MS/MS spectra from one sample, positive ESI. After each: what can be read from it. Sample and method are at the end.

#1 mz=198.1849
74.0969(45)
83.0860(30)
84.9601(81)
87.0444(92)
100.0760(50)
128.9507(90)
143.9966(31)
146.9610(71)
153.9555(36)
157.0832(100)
Fragments with one fitting formula: 100.0760 C5H10NO+, 83.0860 C6H11+, 74.0969 C4H12N+. RT 12.1 min.

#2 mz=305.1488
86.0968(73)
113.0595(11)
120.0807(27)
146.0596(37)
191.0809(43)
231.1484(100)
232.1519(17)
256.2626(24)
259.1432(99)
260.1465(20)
Fragments with one fitting formula: 120.0807 C8H10N+, 86.0968 C5H12N+. Possible markers: 120.0807 (phenylalanine immonium), 86.0968 (leucine or isoleucine immonium). RT 13.5 min.

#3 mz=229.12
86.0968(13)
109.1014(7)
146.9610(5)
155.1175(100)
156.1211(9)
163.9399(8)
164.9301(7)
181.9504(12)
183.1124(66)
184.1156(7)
Fragments with one fitting formula: 109.1014 C8H13+, 86.0968 C5H12N+. RT 11.1 min.

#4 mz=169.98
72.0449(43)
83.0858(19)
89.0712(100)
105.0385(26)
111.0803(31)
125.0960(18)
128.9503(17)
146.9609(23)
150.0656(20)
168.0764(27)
Not annotated. RT 11.3 min.

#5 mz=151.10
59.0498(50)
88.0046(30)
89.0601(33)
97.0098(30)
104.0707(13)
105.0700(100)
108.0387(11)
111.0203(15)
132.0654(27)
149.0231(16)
Fragments with one fitting formula: 105.0700 C8H9+. RT 11.4 min.

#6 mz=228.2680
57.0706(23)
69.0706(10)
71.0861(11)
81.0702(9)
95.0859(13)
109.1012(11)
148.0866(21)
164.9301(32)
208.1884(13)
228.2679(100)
Fragments with one fitting formula: 71.0861 C5H11+, 57.0706 C4H9+. RT 14.6 min.

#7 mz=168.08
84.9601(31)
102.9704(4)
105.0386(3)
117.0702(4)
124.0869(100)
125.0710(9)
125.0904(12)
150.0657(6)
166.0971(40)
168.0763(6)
Not annotated. RT 10.9 min.

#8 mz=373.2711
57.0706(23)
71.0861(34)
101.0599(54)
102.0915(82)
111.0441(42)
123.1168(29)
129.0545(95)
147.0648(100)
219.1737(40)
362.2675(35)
Fragments with one fitting formula: 123.1168 C9H15+, 111.0441 C6H7O2+, 102.0915 C5H12NO+, 101.0599 C5H9O2+, 71.0861 C5H11+, 57.0706 C4H9+. RT 12.0 min.

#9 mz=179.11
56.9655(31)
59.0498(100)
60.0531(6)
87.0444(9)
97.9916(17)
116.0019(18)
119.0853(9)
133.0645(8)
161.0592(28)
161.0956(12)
Fragments with one fitting formula: 59.0498 C3H7O+. RT 12.0 min.

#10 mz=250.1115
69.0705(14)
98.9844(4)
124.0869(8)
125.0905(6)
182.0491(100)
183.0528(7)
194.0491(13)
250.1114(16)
Fragments with one fitting formula: 124.0869 C6H10N3+, 69.0705 C5H9+. RT 12.8 min.

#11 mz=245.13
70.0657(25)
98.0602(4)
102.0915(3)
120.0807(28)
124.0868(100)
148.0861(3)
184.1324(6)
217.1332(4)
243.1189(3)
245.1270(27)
Fragments with one fitting formula: 120.0807 C8H10N+, 70.0657 C4H8N+. Possible markers: 120.0807 (phenylalanine immonium), 70.0657 (proline immonium). RT 10.7 min.

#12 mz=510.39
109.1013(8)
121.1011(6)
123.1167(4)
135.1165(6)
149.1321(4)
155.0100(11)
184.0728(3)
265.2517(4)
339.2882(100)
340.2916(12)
Fragments with one fitting formula: 121.1011 C9H13+, 109.1013 C8H13+. RT 13.8 min.

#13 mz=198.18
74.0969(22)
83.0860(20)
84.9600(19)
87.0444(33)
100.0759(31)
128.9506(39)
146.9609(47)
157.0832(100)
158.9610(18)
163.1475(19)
Not annotated. RT 12.3 min.

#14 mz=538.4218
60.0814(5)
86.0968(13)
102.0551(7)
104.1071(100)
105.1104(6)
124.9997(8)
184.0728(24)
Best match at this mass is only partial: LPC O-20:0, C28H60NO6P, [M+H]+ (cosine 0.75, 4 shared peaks). Fragments with one fitting formula: 104.1071 C5H14NO+, 102.0551 C4H8NO2+, 86.0968 C5H12N+. Possible markers: 104.1071 (choline). RT 14.1 min.

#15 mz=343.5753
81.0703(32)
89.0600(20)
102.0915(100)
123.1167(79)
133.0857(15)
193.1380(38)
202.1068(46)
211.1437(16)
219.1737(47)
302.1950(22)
Fragments with one fitting formula: 123.1167 C9H15+, 102.0915 C5H12NO+, 89.0600 C4H9O2+, 81.0703 C6H9+. Possible markers: 89.0600 (polyethylene glycol unit). RT 11.4 min.

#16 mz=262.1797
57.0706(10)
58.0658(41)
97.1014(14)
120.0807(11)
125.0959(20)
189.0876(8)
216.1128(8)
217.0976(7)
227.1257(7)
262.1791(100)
Fragments with one fitting formula: 120.0807 C8H10N+, 97.1014 C7H13+, 58.0658 C3H8N+, 57.0706 C4H9+. Possible markers: 120.0807 (phenylalanine immonium). RT 10.6 min.

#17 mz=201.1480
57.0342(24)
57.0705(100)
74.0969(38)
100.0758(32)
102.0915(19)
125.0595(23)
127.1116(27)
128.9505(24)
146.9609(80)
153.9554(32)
Fragments with one fitting formula: 57.0705 C4H9+, 57.0342 C3H5O+. RT 13.6 min.

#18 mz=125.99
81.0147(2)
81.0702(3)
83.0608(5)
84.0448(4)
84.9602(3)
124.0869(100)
Unknown. RT 11.6 min.

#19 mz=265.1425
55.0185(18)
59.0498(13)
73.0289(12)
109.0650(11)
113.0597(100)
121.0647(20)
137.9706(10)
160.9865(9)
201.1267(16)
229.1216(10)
Fragments with one fitting formula: 113.0597 C6H9O2+, 109.0650 C7H9O+, 73.0289 C3H5O2+, 59.0498 C3H7O+, 55.0185 C3H3O+. RT 12.2 min.

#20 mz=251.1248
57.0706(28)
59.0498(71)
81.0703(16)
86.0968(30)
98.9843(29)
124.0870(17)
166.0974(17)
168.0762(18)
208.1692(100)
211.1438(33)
Fragments with one fitting formula: 166.0974 C8H12N3O+, 124.0870 C6H10N3+, 86.0968 C5H12N+, 81.0703 C6H9+, 59.0498 C3H7O+. Possible markers: 86.0968 (leucine or isoleucine immonium). RT 14.6 min.

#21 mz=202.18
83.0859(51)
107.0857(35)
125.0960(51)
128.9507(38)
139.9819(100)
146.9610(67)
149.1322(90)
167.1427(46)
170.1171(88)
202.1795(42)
Fragments with one fitting formula: 83.0859 C6H11+. RT 11.5 min.

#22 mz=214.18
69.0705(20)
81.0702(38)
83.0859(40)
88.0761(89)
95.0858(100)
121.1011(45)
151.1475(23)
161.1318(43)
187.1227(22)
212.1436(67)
Fragments with one fitting formula: 95.0858 C7H11+, 88.0761 C4H10NO+, 83.0859 C6H11+, 81.0702 C6H9+, 69.0705 C5H9+. RT 12.5 min.

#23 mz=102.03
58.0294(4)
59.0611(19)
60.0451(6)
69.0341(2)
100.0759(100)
No annotation. RT 12.2 min.

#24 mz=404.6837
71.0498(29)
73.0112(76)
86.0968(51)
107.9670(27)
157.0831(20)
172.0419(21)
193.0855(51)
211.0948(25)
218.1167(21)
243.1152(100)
Fragments with one fitting formula: 86.0968 C5H12N+, 71.0498 C4H7O+. Possible markers: 86.0968 (leucine or isoleucine immonium). RT 11.1 min.

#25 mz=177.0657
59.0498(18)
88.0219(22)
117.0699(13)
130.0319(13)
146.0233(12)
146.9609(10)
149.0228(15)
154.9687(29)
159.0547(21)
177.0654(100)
Fragments with one fitting formula: 59.0498 C3H7O+. RT 10.7 min.

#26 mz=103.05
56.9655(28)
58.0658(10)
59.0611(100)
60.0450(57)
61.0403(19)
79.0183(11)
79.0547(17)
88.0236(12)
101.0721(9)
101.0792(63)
Fragments with one fitting formula: 60.0450 C2H6NO+, 59.0611 C2H7N2+. RT 11.9 min.

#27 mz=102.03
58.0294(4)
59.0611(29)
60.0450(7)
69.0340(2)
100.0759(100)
No annotation. RT 13.8 min.

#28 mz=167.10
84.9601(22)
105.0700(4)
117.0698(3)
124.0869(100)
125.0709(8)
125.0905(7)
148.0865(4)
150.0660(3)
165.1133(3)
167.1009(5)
Likely formula C8H11N3O ([M+H]+, ion C8H12N3O+). Class: Organonitrogen compounds. What was isolated is the M+1 isotope of that ion. RT 10.9 min.

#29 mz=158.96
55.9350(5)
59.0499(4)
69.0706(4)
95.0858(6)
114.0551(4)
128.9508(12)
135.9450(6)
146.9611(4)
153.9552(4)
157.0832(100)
No annotation. RT 10.9 min.

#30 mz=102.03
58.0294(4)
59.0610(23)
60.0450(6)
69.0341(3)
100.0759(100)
No annotation. RT 13.2 min.

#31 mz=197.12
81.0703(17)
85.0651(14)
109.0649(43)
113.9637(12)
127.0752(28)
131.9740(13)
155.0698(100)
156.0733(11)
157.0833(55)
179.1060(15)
Unassigned. RT 10.9 min.

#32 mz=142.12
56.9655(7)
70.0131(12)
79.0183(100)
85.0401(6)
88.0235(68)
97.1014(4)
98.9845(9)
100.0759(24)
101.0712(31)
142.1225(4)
Not annotated. RT 12.1 min.

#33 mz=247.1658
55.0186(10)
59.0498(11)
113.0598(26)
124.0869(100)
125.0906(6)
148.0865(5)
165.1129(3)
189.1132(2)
The ion at 124.0869 would be the monomer if this is a proton-bound dimer. Fragments with one fitting formula: 124.0869 C6H10N3+, 113.0598 C6H9O2+, 59.0498 C3H7O+, 55.0186 C3H3O+. RT 12.4 min.

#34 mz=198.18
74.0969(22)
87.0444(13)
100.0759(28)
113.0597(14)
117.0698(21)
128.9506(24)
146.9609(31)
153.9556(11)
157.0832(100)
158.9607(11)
Unknown. RT 13.0 min.

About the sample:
Sample origin: Nostoc punctiforme
Mass spectrometer: Q Exactive
Preparation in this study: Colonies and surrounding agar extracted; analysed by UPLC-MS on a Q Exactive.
This injection: genotype: wild type; extract: colony and surrounding agar; strain: ATCC 29133 (PCC 73102); medium: BG11 agar (with nitrogen)
Study: Nostoc punctiforme ATCC 29133
